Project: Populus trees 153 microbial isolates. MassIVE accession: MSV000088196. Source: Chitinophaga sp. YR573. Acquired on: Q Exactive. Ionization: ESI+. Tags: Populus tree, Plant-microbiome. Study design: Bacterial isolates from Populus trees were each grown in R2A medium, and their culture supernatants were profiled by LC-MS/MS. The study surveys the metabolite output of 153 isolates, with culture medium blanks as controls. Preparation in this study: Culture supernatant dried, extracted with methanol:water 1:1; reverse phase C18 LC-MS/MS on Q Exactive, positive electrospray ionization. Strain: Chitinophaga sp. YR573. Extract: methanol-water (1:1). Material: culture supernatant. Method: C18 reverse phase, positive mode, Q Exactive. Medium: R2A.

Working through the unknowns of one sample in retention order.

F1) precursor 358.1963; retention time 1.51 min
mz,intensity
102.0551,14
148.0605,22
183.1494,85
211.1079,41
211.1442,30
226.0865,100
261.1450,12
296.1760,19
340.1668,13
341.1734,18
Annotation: Reads as calcium adduct ion (CaC16H34N2O2S+). Confidence 0.51.

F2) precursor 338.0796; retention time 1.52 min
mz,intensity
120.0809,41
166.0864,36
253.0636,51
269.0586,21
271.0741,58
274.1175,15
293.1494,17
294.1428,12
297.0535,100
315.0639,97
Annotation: Fragments with one fitting formula: 120.0809 C8H10N+. Possible markers: 120.0809 (phenylalanine immonium). No formula scored well. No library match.

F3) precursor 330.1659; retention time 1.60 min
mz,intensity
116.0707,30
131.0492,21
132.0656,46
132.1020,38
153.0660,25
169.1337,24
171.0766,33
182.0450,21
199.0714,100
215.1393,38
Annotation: C14H24N3O6+; most likely C14H23N3O6 as [M+H]+. No structure assigned. Confidence 0.86.
Peaks: 215.1393 C10H19N2O3+; 199.0714 C8H11N2O4+; 182.0450 C8H8NO4+; 171.0766 C7H11N2O3+; 169.1337 C9H17N2O+; 153.0660 C7H9N2O2+; 132.1020 C6H14NO2+; 132.0656 C5H10NO3+; 131.0492 C9H7O+; 116.0707 C5H10NO2+

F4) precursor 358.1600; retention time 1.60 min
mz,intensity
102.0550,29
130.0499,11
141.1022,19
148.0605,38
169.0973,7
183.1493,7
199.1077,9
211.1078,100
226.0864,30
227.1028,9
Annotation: C15H24N3O7+; most likely C15H23N3O7 as [M+H]+. No structure assigned. Confidence 0.81.
Peaks: 227.1028 C10H15N2O4+; 226.0864 C14H12NO2+; 211.1078 C10H15N2O3+; 199.1077 C9H15N2O3+; 183.1493 C10H19N2O+; 169.0973 C8H13N2O2+; 148.0605 C5H10NO4+; 141.1022 C7H13N2O+; 130.0499 C5H8NO3+; 102.0550 C4H8NO2+

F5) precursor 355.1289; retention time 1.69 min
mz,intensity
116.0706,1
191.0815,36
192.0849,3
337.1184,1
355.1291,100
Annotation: Candidate ion formulas, none certain: C11H23N4O7S+ (score 0.33, explains 100%). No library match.

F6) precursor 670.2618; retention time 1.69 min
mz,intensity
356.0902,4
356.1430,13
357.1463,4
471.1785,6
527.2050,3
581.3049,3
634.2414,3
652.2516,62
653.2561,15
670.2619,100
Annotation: Mass differences fit H2O to 652.2516. Candidate ion formulas, none certain: C33H40N3O12+ (score 0.18, explains 93%). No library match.

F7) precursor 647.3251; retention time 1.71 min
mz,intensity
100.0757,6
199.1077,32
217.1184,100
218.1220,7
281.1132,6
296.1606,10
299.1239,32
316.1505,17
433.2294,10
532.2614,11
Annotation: Fragments with one fitting formula: 100.0757 C5H10NO+. No formula scored well. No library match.

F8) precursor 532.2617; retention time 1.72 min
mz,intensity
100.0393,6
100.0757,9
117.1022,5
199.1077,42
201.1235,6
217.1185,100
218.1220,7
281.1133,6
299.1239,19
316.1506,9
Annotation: C22H38N5O10+; most likely C22H37N5O10 as [M+H]+. No structure assigned. A better scan would help confirm this. Confidence 0.83.
Peaks: 316.1506 C13H22N3O6+; 299.1239 C13H19N2O6+; 281.1133 C13H17N2O5+; 217.1185 C9H17N2O4+; 201.1235 C9H17N2O3+; 199.1077 C9H15N2O3+; 117.1022 C5H13N2O+; 100.0757 C5H10NO+; 100.0393 C4H6NO2+

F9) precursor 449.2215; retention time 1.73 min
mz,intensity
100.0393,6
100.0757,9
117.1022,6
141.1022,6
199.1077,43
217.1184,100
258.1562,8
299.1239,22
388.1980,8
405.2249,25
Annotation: Fragments with one fitting formula: 141.1022 C7H13N2O+, 117.1022 C5H13N2O+, 100.0757 C5H10NO+, 100.0393 C4H6NO2+. No formula scored well. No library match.

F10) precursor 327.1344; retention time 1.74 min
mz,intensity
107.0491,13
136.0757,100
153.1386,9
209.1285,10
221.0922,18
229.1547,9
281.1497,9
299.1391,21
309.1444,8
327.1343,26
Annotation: [M+H]+ of C18H18N2O4; a weak lead is O=C1NC(Cc2ccc(O)cc2)C(=O)NC1Cc1ccc(O)cc1 or something close to it. Confidence 0.66.
Ranked candidates for C18H18N2O4 [M+H]+: O=C1NC(Cc2ccc(O)cc2)C(=O)NC1Cc1ccc(O)cc1: 0.66; not listed: 0.34
Peaks: 327.1343 C18H19N2O4+ (precursor); 299.1391 C17H19N2O3+; 221.0922 C11H13N2O3+; 136.0757 C8H10NO+; 107.0491 C7H7O+

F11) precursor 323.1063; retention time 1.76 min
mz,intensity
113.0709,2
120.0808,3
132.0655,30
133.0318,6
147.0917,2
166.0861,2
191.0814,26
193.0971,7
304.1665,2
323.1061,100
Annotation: Candidate ion formulas, none certain: C15H19N2O4S+ (score 0.80, explains 94%). Top candidate: [M+H]+ of C15H18N2O4S. If C15H19N2O4S+: assigned ions: 193.0971 C10H13N2O2+, 191.0814 C10H11N2O2+, 166.0861 C9H12NO2+, 147.0917 C9H11N2+, 133.0318 C5H9O2S+, 132.0655 C5H10NO3+, 120.0808 C8H10N+, 113.0709 C5H9N2O+. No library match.

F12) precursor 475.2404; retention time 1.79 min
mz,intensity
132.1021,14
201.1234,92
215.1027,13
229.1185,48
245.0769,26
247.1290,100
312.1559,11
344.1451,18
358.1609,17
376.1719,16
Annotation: C20H35N4O9+; most likely C20H34N4O9 as [M+H]+. No structure assigned. A better scan would help confirm this. Confidence 0.84.
Peaks: 376.1719 C15H26N3O8+; 358.1609 C15H24N3O7+; 344.1451 C14H22N3O7+; 312.1559 C14H22N3O5+; 247.1290 C10H19N2O5+; 245.0769 C9H13N2O6+; 229.1185 C10H17N2O4+; 215.1027 C9H15N2O4+; 201.1234 C9H17N2O3+; 132.1021 C6H14NO2+

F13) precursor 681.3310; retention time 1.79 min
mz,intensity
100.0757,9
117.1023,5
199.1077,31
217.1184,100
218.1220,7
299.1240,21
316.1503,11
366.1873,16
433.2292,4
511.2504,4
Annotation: Fragments with one fitting formula: 117.1023 C5H13N2O+, 100.0757 C5H10NO+. No formula scored well. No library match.

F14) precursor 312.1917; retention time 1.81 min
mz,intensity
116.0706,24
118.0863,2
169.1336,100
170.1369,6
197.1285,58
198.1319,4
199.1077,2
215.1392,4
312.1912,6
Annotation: [M+H]+ of C15H25N3O4; a weak lead is Pro-Val-Pro, CC(C)C(NC(=O)C1CCCN1)C(=O)N1CCCC1C(=O)O or something close to it. Class: Carboxylic acids and derivatives. Confidence 0.52.
Ranked candidates for C15H25N3O4 [M+H]+: Pro-Val-Pro, CC(C)C(NC(=O)C1CCCN1)C(=O)N1CCCC1C(=O)O: 0.30; Val-pro-pro, CC(C)C(N)C(=O)N1CCCC1C(=O)N1CCCC1C(=O)O: 0.11; not listed: 0.59
Peaks: 312.1912 C15H26N3O4+ (precursor); 197.1285 C10H17N2O2+; 169.1336 C9H17N2O+; 116.0706 C5H10NO2+

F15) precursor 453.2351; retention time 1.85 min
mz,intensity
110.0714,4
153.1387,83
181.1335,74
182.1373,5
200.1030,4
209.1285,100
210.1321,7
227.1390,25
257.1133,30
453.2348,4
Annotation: C21H33N4O7+; most likely C21H32N4O7 as [M+H]+. No structure assigned. Confidence 0.85.
Peaks: 453.2348 C21H33N4O7+ (precursor); 257.1133 C11H17N2O5+; 227.1390 C11H19N2O3+; 209.1285 C11H17N2O2+; 200.1030 C8H14N3O3+; 181.1335 C10H17N2O+; 153.1387 C9H17N2+; 110.0714 C5H8N3+

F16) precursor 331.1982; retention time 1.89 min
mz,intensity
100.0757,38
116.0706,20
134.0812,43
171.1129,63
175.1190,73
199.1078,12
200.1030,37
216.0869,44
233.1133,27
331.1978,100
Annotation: C14H27N4O5+; most likely C14H26N4O5 as [M+H]+. No structure assigned. Confidence 0.89.
Peaks: 331.1978 C14H27N4O5+ (precursor); 233.1133 C9H17N2O5+; 216.0869 C9H14NO5+; 200.1030 C8H14N3O3+; 199.1078 C9H15N2O3+; 175.1190 C6H15N4O2+; 171.1129 C8H15N2O2+; 134.0812 C5H12NO3+; 116.0706 C5H10NO2+; 100.0757 C5H10NO+

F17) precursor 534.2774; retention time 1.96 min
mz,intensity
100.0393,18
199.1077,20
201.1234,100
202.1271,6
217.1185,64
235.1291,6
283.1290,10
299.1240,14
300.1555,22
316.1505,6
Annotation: Fragments with one fitting formula: 100.0393 C4H6NO2+. No formula scored well. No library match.

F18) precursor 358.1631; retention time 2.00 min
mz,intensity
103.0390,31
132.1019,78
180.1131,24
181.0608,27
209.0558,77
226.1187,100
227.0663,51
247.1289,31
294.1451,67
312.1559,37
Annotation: C15H24N3O7+; most likely C15H23N3O7 as [M+H]+. No structure assigned. Confidence 0.82.
Peaks: 312.1559 C14H22N3O5+; 294.1451 C14H20N3O4+; 247.1289 C10H19N2O5+; 227.0663 C9H11N2O5+; 226.1187 C10H16N3O3+; 209.0558 C9H9N2O4+; 181.0608 C8H9N2O3+; 180.1131 C9H14N3O+; 132.1019 C6H14NO2+; 103.0390 C4H7O3+

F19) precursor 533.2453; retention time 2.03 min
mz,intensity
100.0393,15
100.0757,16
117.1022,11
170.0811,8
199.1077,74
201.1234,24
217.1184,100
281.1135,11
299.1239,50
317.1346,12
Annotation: Fragments with one fitting formula: 170.0811 C8H12NO3+, 117.1022 C5H13N2O+, 100.0757 C5H10NO+, 100.0393 C4H6NO2+. Candidate ion formulas, none certain: C22H37N4O11+ (score 0.31, explains 94%). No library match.

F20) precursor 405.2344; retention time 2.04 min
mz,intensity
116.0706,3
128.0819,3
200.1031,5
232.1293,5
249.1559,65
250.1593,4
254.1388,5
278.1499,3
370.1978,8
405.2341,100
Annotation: C17H33N4O7+; most likely C17H32N4O7 as [M+H]+. No structure assigned. Confidence 0.87.
Peaks: 405.2341 C17H33N4O7+ (precursor); 370.1978 C17H28N3O6+; 278.1499 C14H20N3O3+; 254.1388 C13H20NO4+; 249.1559 C9H21N4O4+; 232.1293 C9H18N3O4+; 200.1031 C8H14N3O3+; 128.0819 C5H10N3O+; 116.0706 C5H10NO2+

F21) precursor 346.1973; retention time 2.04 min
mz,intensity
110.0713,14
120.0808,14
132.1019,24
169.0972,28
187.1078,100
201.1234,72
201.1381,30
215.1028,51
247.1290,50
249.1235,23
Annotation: [M+H]+ of C15H27N3O6; a weak lead is Ile-Asp-Val, CCC(C)C(N)C(=O)NC(CC(=O)O)C(=O)NC(C(=O)O)C(C)C or something close to it. Class: Polypeptides. Confidence 0.50.
Peaks: 249.1235 C13H17N2O3+; 247.1290 C10H19N2O5+; 215.1028 C9H15N2O4+; 201.1381 C13H17N2+; 201.1234 C9H17N2O3+; 187.1078 C8H15N2O3+; 169.0972 C8H13N2O2+; 132.1019 C6H14NO2+; 120.0808 C8H10N+; 110.0713 C5H8N3+

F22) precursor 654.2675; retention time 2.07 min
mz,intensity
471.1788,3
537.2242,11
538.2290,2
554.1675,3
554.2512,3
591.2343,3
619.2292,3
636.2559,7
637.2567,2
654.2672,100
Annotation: Mass differences fit H2O to 636.2559, H2O + NH3 to 619.2292. No formula scored well. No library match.

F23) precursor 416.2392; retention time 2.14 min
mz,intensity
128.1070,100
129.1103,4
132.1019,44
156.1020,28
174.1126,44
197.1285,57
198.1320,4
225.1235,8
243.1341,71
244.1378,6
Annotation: C19H34N3O7+; most likely C19H33N3O7 as [M+H]+. No structure assigned. Confidence 0.80.
Peaks: 243.1341 C11H19N2O4+; 225.1235 C11H17N2O3+; 197.1285 C10H17N2O2+; 174.1126 C8H16NO3+; 156.1020 C8H14NO2+; 132.1019 C6H14NO2+; 128.1070 C7H14NO+

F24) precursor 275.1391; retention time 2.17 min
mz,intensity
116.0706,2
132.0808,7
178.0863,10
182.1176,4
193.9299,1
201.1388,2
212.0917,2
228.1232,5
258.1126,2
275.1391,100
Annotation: C15H19N2O3+; most likely C15H18N2O3 as [M+H]+. No structure assigned. A better scan would help confirm this. Confidence 0.77.
Peaks: 275.1391 C15H19N2O3+ (precursor); 258.1126 C15H16NO3+; 201.1388 C13H17N2+; 182.1176 C10H16NO2+; 178.0863 C10H12NO2+; 132.0808 C9H10N+; 116.0706 C5H10NO2+

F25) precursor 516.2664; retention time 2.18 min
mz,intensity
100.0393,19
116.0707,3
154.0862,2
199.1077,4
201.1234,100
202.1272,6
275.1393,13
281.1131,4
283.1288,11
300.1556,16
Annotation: Ion formula probably C22H38N5O9+. This ion alone may not settle the call. Confidence 0.60.
Peaks: 300.1556 C13H22N3O5+; 283.1288 C13H19N2O5+; 275.1393 C15H19N2O3+; 201.1234 C9H17N2O3+; 100.0393 C4H6NO2+

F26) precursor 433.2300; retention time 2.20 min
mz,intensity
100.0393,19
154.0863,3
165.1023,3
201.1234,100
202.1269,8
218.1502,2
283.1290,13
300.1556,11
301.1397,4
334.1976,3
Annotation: C18H33N4O8+; most likely C18H32N4O8 as [M+H]+. No structure assigned. Class: Fatty Acyls. Confidence 0.86.
Peaks: 300.1556 C13H22N3O5+; 283.1290 C13H19N2O5+; 201.1234 C9H17N2O3+; 100.0393 C4H6NO2+

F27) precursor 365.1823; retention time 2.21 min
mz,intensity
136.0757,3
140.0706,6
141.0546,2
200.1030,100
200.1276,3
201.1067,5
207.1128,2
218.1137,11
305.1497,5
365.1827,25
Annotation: C17H25N4O5+; most likely C17H24N4O5 as [M+H]+. No structure assigned. Confidence 0.72.
Peaks: 365.1827 C17H25N4O5+ (precursor); 305.1497 C16H21N2O4+; 218.1137 C8H16N3O4+; 200.1030 C8H14N3O3+; 140.0706 C7H10NO2+

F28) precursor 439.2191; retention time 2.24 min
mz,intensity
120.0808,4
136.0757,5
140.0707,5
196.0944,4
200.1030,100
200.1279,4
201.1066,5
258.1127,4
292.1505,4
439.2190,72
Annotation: Candidate ion formulas, none certain: C20H31N4O7+ (score 0.89, explains 80%). Top candidate: [M+H]+ of C20H30N4O7. If C20H31N4O7+: assigned ions: 292.1505 C11H22N3O6+, 258.1127 C15H16NO3+, 200.1030 C8H14N3O3+, 140.0707 C7H10NO2+, 136.0757 C8H10NO+. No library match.

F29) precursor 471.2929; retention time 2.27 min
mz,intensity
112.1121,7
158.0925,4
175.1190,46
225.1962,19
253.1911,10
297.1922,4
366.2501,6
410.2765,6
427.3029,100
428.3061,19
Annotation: Mass differences fit CO2 to 427.3029. Fragments with one fitting formula: 112.1121 C7H14N+. No formula scored well. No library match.

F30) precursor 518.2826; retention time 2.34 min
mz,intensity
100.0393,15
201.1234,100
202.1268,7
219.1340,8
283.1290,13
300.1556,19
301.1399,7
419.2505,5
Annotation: Ion formula probably C22H40N5O9+. This ion alone may not settle the call. Confidence 0.80.
Peaks: 419.2505 C18H35N4O7+; 301.1399 C13H21N2O6+; 300.1556 C13H22N3O5+; 283.1290 C13H19N2O5+; 219.1340 C9H19N2O4+; 201.1234 C9H17N2O3+; 100.0393 C4H6NO2+
